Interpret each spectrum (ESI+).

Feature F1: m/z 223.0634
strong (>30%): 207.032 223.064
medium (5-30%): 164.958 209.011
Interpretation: Reads as siloxane background ion. Estimated probability 0.95. RT = 5.3 min

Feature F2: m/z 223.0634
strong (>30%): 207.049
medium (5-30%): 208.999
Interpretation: Reads as siloxane background ion. This scan alone may not settle the call. Estimated probability 0.93. RT = 5.3 min

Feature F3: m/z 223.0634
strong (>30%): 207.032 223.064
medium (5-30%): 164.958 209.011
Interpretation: Reads as siloxane background ion. Estimated probability 0.95. RT = 5.4 min

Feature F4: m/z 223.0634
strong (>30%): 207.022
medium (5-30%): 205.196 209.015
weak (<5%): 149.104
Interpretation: Reads as siloxane background ion. This scan alone may not settle the call. Estimated probability 0.93. RT = 5.4 min

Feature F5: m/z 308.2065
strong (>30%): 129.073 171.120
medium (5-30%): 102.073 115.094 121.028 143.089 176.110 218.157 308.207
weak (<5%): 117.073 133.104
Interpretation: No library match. Candidate ion formulas, none certain: C18H30NOS+, score 0.12. RT = 5.6 min

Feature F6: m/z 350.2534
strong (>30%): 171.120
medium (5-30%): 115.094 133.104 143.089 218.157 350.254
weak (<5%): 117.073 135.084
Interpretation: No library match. Candidate ion formulas, none certain: C21H36NOS+, score 0.51. The first would be C21H35NOS as [M+H]+. Under C21H36NOS+: fragments: 218.157 C11H24NOS+, 171.120 C10H19S+, 143.089 C8H15S+, 133.104 C7H17S+. RT = 5.8 min

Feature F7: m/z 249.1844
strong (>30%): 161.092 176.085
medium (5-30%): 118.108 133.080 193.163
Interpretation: Ion formula C16H25O2+; adduct and structure open. This scan alone may not settle the call. RT = 5.9 min

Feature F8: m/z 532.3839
strong (>30%): 121.065 [C8H9O+] 133.086 165.091 [C10H13O2+] 233.190 [C16H25O+ (piece *CCOc1ccc(C(C)(C)CC(C)(C)C)cc1)] 277.216 [C18H29O2+ (piece *CCOCCOc1ccc(C(C)(C)CC(C)(C)C)cc1)] 403.233 [C20H35O8+ (piece *c1ccc(OCCOCCOCCOCCOCCOCCOCCO)cc1)]
medium (5-30%): 147.080 [C10H11O+] 177.112 191.106 [C12H15O2+] 209.117 [C12H17O3+] 315.180 [C16H27O6+] 321.243 359.206 [C18H31O7+ loss of C10H23NO] 371.163 515.358 [C28H51O8+ loss of NH3]
weak (<5%): 131.070 167.107 211.133 221.138 259.206 [C18H27O+]
Interpretation: Likely CC(C)(C)CC(C)(C)c1ccc(OCCOCCOCCOCCOCCOCCOCCO)cc1 (C28H50O8, [M+NH4]+). Class: Benzene and substituted derivatives. Estimated probability 0.74. RT = 6.0 min.
Candidates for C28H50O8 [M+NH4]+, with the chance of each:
0.74 CC(C)(C)CC(C)(C)c1ccc(OCCOCCOCCOCCOCCOCCOCCO)cc1
0.26 other

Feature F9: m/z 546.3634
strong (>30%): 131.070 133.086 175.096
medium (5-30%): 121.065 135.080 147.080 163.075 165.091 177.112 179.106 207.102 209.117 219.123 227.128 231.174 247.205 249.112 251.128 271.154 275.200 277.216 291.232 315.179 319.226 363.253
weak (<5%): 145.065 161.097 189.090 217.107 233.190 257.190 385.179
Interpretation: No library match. Candidate ion formulas, none certain: C28H52NO9+, score 0.48. RT = 6.1 min

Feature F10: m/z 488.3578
strong (>30%): 121.065 [C8H9O+] 133.086 165.091 [C10H13O2+] 177.112 209.117 [C12H17O3+] 233.190 [C16H25O+ (piece *CCOc1ccc(C(C)(C)CC(C)(C)C)cc1)] 277.216 359.206 [C18H31O7+ (piece *c1ccc(OCCOCCOCCOCCOCCOCCO)cc1)]
medium (5-30%): 147.080 [C10H11O+] 271.154 [C14H23O5+] 315.180 [C16H27O6+ loss of C10H23NO] 321.242 471.331 [C26H47O7+ loss of NH3]
weak (<5%): 163.111 191.107 [C12H15O2+] 259.205
Interpretation: Likely CC(C)(C)CC(C)(C)c1ccc(OCCOCCOCCOCCOCCOCCO)cc1 (C26H46O7, [M+NH4]+). Class: Benzene and substituted derivatives. Estimated probability 0.73. RT = 6.1 min.
Candidates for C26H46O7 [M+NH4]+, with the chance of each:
0.73 CC(C)(C)CC(C)(C)c1ccc(OCCOCCOCCOCCOCCOCCO)cc1
0.27 other

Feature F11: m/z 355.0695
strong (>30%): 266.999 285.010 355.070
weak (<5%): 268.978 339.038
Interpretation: Reads as siloxane background ion. Estimated probability 0.95. RT = 6.2 min

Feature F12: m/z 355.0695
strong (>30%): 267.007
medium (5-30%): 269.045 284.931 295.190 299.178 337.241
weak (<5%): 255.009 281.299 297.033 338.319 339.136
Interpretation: Reads as siloxane background ion. This scan alone may not settle the call. Estimated probability 0.93. RT = 6.2 min

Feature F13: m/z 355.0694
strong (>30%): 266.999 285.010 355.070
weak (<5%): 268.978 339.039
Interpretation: Reads as siloxane background ion. Estimated probability 0.95. RT = 6.4 min

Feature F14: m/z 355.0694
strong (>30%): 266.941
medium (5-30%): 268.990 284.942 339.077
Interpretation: Reads as siloxane background ion. This scan alone may not settle the call. Estimated probability 0.93. RT = 6.4 min

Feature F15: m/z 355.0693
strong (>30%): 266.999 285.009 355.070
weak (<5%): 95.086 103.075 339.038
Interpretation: Reads as siloxane background ion. Estimated probability 0.95. RT = 6.6 min

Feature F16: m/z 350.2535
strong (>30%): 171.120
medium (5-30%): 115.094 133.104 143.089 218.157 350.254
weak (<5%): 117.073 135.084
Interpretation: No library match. Candidate ion formulas, none certain: C21H36NOS+, score 0.37. RT = 6.6 min

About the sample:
Acquired on: LTQ Velos ETD
Sample: run type: blank; method: lipidomics LC-MS/MS positive mode
Title: Undiagnosed Disease Network Study Results, CSF lipidomics and metabolomics
Tags: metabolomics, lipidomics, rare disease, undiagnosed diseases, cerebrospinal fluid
